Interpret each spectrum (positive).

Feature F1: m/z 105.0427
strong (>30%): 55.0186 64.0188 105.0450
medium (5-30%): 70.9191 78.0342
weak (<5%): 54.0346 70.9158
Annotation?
Best ion formula, uncertain: C6H5N2+. Confidence 0.84. It comes off at 671 s.
Assigned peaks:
105.0450 C6H5N2+ precursor
78.0342 C5H4N+ loss of HCN
64.0188 C4H2N+ loss of C2H3N

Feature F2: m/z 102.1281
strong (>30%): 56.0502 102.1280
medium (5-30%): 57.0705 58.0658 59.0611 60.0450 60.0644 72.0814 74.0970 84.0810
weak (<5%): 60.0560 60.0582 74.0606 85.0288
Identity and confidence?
The ion is C6H16N+. It comes off at 672 s.

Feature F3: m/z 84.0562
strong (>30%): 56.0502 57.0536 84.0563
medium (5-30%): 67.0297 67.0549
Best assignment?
Fragments with one fitting formula: 67.0549 C5H7+, 67.0297 C3H3N2+, 56.0502 C3H6N+. It comes off at 673 s.

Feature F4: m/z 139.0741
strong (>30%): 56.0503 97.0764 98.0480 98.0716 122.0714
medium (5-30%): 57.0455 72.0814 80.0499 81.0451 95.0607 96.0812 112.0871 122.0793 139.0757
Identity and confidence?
Fragments with one fitting formula: 97.0764 C5H9N2+, 95.0607 C5H7N2+, 81.0451 C4H5N2+, 80.0499 C5H6N+, 72.0814 C4H10N+. It comes off at 673 s.

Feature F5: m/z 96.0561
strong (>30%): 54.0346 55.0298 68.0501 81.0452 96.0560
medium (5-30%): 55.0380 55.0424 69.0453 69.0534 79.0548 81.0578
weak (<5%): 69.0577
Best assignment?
Best ion formula, uncertain: C4H6N3+. It comes off at 673 s.

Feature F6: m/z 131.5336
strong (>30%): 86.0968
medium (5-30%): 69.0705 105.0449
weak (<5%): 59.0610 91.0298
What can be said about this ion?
Unassigned. It comes off at 674 s.

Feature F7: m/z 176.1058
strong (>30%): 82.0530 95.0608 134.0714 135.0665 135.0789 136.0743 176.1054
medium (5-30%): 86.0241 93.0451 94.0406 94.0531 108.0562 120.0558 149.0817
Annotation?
Unassigned. It comes off at 674 s.

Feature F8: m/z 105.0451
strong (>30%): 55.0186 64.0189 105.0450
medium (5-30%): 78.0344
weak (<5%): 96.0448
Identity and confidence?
Best ion formula, uncertain: C6H5N2+. A better scan would help confirm this. Confidence 0.89. It comes off at 675 s.
Assigned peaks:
105.0450 C6H5N2+ precursor
78.0344 C5H4N+ loss of HCN
64.0189 C4H2N+ loss of C2H3N

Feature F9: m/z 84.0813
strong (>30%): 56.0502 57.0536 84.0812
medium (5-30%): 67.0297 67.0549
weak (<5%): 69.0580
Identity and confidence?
Likely formula C5H9N ([M+H]+, ion C5H10N+). It comes off at 675 s.

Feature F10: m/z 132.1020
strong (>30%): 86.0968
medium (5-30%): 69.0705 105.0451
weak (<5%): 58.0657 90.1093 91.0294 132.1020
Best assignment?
Tentatively Isoleucine, CCC(C)C(N)C(=O)O or a related isomer (C6H13NO2, [M+H]+). Class: Carboxylic acids and derivatives. Confidence 0.52. It comes off at 675 s.
Assigned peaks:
132.1020 C6H14NO2+ precursor
86.0968 C5H12N+ loss of CH2O2
69.0705 C5H9+ loss of CH5NO2
Ranked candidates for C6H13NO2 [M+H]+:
Isoleucine, CCC(C)C(N)C(=O)O 52%
Leucine, CC(C)CC(N)C(=O)O 9%
Norleucine, CCCCC(N)C(=O)O 3%
something else 36%

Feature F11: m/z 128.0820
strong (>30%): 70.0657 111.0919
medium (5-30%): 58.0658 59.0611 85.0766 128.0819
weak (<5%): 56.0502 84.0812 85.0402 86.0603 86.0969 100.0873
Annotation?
Best ion formula, uncertain: C5H10N3O+. Much of the strong signal is not assigned to this ion. It comes off at 676 s.

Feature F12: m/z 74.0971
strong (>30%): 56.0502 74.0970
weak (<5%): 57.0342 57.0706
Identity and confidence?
Best ion formula, uncertain: C4H12N+. It comes off at 677 s.

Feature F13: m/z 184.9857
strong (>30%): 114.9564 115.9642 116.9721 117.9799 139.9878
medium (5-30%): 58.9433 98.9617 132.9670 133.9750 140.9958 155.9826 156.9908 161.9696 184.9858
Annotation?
Reads as inorganic or metal-containing ion. Confidence 0.80. It comes off at 677 s.

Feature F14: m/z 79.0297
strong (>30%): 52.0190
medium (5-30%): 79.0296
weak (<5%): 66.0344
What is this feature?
Likely formula C4H2N2 ([M+H]+, ion C4H3N2+). A better scan would help confirm this. Confidence 0.89. It comes off at 677 s.
Assigned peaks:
79.0296 C4H3N2+ precursor
52.0190 C3H2N+ loss of HCN
Ranked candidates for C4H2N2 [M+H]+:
fumaronitrile, N#CC=CC#N 30%
something else 70%

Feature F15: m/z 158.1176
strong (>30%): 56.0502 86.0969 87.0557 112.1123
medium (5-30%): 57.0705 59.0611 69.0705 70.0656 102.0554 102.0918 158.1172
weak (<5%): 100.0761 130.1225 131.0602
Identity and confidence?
Likely formula C8H15NO2 ([M+H]+, ion C8H16NO2+). Confidence 0.86. It comes off at 677 s.
Assigned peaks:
158.1172 C8H16NO2+ precursor
130.1225 C7H16NO+ loss of CO
112.1123 C7H14N+ loss of CH2O2
102.0918 C5H12NO+ loss of C3H4O
102.0554 C4H8NO2+ loss of C4H8
100.0761 C5H10NO+ loss of C3H6O
86.0969 C5H12N+ loss of C3H4O2
70.0656 C4H8N+ loss of C4H8O2
69.0705 C5H9+ loss of C3H7NO2
57.0705 C4H9+
56.0502 C3H6N+
Ranked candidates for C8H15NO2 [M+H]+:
2-(ethenylamino)-4-methylpentanoic acid, C=CNC(CC(C)C)C(=O)O 13%
2-methyl-4-(2-methylpropyl)-1,3-oxazolidin-5-one, CC(C)CC1NC(C)OC1=O 4%
something else 83%

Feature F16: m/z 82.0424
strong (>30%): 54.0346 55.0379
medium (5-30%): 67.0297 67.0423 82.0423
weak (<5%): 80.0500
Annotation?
Fragments with one fitting formula: 67.0297 C3H3N2+, 54.0346 C3H4N+. It comes off at 680 s.

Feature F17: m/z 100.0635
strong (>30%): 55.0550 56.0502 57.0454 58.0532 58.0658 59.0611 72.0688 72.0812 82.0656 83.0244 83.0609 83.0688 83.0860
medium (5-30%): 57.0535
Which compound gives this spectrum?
Neutral losses: CO to 72.0688, C2H2O to 58.0532. Fragments with one fitting formula: 83.0609 C4H7N2+, 59.0611 C2H7N2+, 58.0658 C3H8N+, 57.0454 C2H5N2+, 56.0502 C3H6N+, 55.0550 C4H7+. It comes off at 680 s.

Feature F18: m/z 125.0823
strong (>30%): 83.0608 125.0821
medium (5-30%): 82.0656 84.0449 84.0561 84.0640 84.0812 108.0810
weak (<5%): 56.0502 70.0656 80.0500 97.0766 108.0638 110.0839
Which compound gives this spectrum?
Ranked ion formulas (unconfirmed): C5H9N4+ (score 0.66, explains 54%). If right, neutral C5H8N4, [M+H]+. Under C5H9N4+: fragment formulas: 84.0561 C3H6N3+, 83.0608 C4H7N2+, 70.0656 C4H8N+, 56.0502 C3H6N+. It comes off at 682 s.

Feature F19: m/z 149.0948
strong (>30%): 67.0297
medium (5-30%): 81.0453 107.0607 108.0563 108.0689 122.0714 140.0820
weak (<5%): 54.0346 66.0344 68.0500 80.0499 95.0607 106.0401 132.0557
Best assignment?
Fragments with one fitting formula: 81.0453 C4H5N2+. It comes off at 682 s.

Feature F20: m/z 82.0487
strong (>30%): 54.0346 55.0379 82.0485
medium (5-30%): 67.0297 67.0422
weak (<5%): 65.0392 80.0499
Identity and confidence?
Neutral losses: HCN to 55.0379. It comes off at 683 s.

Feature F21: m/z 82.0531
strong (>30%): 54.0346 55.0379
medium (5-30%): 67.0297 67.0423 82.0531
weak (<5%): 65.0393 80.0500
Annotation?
Fragments with one fitting formula: 67.0297 C3H3N2+, 54.0346 C3H4N+. It comes off at 683 s.

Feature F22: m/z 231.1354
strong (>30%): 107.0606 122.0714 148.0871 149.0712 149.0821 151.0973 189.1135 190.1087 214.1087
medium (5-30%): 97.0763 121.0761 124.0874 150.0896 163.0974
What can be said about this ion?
Ranked ion formulas (unconfirmed): C11H15N6+ (score 0.71, explains 92%); C10H19N2O4+ (score 0.12, explains 79%). Under C11H15N6+: main product ions: 214.1087 C11H12N5+, 190.1087 C9H12N5+, 189.1135 C10H13N4+, 163.0974 C8H11N4+, 151.0973 C7H11N4+, 149.0821 C7H9N4+, 148.0871 C8H10N3+, 124.0874 C6H10N3+, 122.0714 C6H8N3+, 121.0761 C7H9N2+, 107.0606 C6H7N2+, 97.0763 C5H9N2+. Neutral losses: NH3 to 214.1087. It comes off at 683 s.

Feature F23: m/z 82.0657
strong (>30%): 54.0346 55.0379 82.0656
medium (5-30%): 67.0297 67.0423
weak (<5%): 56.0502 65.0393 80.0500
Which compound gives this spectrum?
Likely formula C5H7N ([M+H]+, ion C5H8N+). It comes off at 685 s.

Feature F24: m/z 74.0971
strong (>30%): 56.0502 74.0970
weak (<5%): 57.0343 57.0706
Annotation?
Best ion formula, uncertain: C4H12N+. It comes off at 688 s.

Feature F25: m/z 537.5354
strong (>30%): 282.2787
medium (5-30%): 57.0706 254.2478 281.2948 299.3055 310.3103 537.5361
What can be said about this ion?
Tentatively N-[2-(hexadecanoylamino)ethyl]hexadecanamide, CCCCCCCCCCCCCCCC(=O)NCCNC(=O)CCCCCCCCCCCCCCC or a related isomer (C34H68N2O2, [M+H]+). Class: Fatty Acyls. Confidence 0.57. It comes off at 688 s.
Assigned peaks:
537.5361 C34H69N2O2+ precursor
310.3103 C20H40NO+
299.3055 C18H39N2O+
282.2787 C18H36NO+
281.2948 C18H37N2+
254.2478 C16H32NO+
57.0706 C4H9+
Ranked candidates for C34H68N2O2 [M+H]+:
N-[2-(hexadecanoylamino)ethyl]hexadecanamide, CCCCCCCCCCCCCCCC(=O)NCCNC(=O)CCCCCCCCCCCCCCC 57%
CCCCCCCCCCCCCCCCCC(=O)NCCNC(=O)CCCCCCCCCCCCC (in silico) 4%
something else 39%

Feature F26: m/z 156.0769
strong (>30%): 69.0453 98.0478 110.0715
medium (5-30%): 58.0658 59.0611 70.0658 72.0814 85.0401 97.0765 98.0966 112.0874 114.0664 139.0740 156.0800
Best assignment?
[M+H]+ of C6H9N3O2, probably histidine, NC(Cc1c[nH]cn1)C(=O)O. Confidence 0.76. It comes off at 689 s.
Assigned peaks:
139.0740 C6H9N3O+•
114.0664 C4H8N3O+ loss of C2H2O
112.0874 C5H10N3+ loss of CO2
110.0715 C5H8N3+ histidine immonium
97.0765 C5H9N2+ loss of CHNO2
85.0401 C3H5N2O+ loss of C3H5NO
72.0814 C4H10N+ loss of C2N2O2
70.0658 C4H8N+ loss of C2H2N2O2
69.0453 C3H5N2+ loss of C3H5NO2
59.0611 C2H7N2+ loss of C4H3NO2
58.0658 C3H8N+ loss of C3H2N2O2
Ranked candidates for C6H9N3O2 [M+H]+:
histidine, NC(Cc1c[nH]cn1)C(=O)O 76%
something else 24%

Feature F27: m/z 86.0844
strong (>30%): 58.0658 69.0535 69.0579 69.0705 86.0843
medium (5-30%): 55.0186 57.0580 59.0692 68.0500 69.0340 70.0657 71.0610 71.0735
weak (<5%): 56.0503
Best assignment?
Neutral losses: NH3 to 69.0579. Fragments with one fitting formula: 71.0610 C3H7N2+, 70.0657 C4H8N+, 58.0658 C3H8N+. It comes off at 689 s.

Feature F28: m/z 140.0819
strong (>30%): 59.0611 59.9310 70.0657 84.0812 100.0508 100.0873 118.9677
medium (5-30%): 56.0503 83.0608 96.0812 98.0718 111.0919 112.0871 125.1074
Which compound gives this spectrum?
Best ion formula, uncertain: C6H10N3O+. Confidence 0.81. It comes off at 689 s.
Assigned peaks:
112.0871 C5H10N3+ loss of CO
100.0508 C3H6N3O+ loss of C3H4
98.0718 C4H8N3+ loss of C2H2O
84.0812 C5H10N+ loss of CN2O
83.0608 C4H7N2+ loss of C2H3NO
70.0657 C4H8N+ loss of C2H2N2O
59.0611 C2H7N2+ loss of C4H3NO
56.0503 C3H6N+ loss of C3H4N2O

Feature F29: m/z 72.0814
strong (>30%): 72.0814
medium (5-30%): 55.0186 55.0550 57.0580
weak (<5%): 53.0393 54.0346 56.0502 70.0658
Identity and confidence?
Likely formula C4H9N ([M+H]+, ion C4H10N+). Confidence 0.89. It comes off at 690 s.
Assigned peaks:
72.0814 C4H10N+ precursor
56.0502 C3H6N+ loss of CH4
55.0550 C4H7+ loss of NH3
Ranked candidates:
Pyrrolidine, C1CCNC1 as [M+H]+ 24%
1-amino-2-methylpropan-2-ol, CC(C)(O)CN as [M+H-H2O]+ 5%
something else 71%

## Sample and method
Instrument: Q Exactive Plus
State: MO
Material: backyard soil
Method: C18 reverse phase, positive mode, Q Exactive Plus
Setting: city: Blue Springs
Extract: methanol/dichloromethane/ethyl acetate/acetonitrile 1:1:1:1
Dataset: Universtiy of Oklahoma USA soils 2019
